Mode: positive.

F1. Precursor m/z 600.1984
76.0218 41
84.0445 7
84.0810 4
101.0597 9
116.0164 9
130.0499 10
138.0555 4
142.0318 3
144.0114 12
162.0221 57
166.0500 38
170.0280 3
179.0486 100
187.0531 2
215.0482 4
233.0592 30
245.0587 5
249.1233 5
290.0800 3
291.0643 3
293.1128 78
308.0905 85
Low-mass fragments fit 130.0499 C5H8NO3+, 101.0597 C5H9O2+, 84.0445 C4H6NO+. Formula: undetermined. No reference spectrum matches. Observed at 2.4 min.

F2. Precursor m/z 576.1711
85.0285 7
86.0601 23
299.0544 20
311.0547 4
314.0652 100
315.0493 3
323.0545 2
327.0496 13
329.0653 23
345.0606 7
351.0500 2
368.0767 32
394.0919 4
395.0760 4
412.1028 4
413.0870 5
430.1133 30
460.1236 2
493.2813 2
Best ion formula, uncertain: C27H30NO13+. Another ion of the same compound would help confirm this. Observed at 2.2 min.
Peaks:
m/z 85.0285 C4H5O2+
m/z 86.0601 C4H8NO+
m/z 299.0544 C16H11O6+
m/z 311.0547 C17H11O6+
m/z 314.0652 C16H12NO6+
m/z 327.0496 C17H11O7+
m/z 329.0653 C17H13O7+
m/z 345.0606 C17H13O8+
m/z 368.0767 C19H14NO7+
m/z 394.0919 C21H16NO7+
m/z 412.1028 C21H18NO8+
m/z 413.0870 C21H17O9+
m/z 430.1133 C21H20NO9+

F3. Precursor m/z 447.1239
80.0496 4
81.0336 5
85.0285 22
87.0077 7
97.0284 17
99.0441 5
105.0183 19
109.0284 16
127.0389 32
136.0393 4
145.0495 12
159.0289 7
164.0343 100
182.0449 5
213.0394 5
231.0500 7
Best ion formula, uncertain: C17H23N2O12+. Observed at 2.2 min.
Peaks:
m/z 81.0336 C5H5O+
m/z 85.0285 C4H5O2+
m/z 87.0077 C3H3O3+
m/z 97.0284 C5H5O2+
m/z 99.0441 C5H7O2+
m/z 105.0183 C3H5O4+
m/z 109.0284 C6H5O2+
m/z 127.0389 C6H7O3+
m/z 145.0495 C6H9O4+
m/z 159.0289 C6H7O5+
m/z 164.0343 C8H6NO3+
m/z 182.0449 C8H8NO4+
m/z 213.0394 C9H9O6+
m/z 231.0500 C9H11O7+

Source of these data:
Sample origin: Zea mays, Bacillus subtilis
Instrument: Q-Exactive
Preparation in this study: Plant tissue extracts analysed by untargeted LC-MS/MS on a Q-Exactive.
This injection: material: sprout; time: time point T4
Data set: Corn Time Laps II
